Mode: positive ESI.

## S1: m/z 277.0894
82.9448 (102)
83.0604 (85)
102.9202 (48)
115.0365 (148) (C3H8NaO3+ loss of C6H10O5)
157.0496 (179) (C7H9O4+ loss of C2H9NaO4)
185.0419 (999) (C6H10NaO5+ loss of C3H8O3)
203.0903 (84)
235.1686 (413)
251.8519 (64)
256.0796 (64)
-> Ion formula probably C9H18NaO8+. Confidence 0.59. Elutes at 1.1 min.
Possible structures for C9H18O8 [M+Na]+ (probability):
OCC(O)COC1OC(CO)C(O)C(O)C1O (0.28)
something else (0.72)

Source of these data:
Source: Palmaria palmata
Instrument: LTQ Orbitrap
Preparation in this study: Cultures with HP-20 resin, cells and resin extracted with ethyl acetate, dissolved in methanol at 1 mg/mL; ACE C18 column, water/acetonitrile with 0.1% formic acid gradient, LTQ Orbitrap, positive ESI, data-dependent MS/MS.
This injection: material: seaweed tissue extract; extract: ethyl acetate
Study: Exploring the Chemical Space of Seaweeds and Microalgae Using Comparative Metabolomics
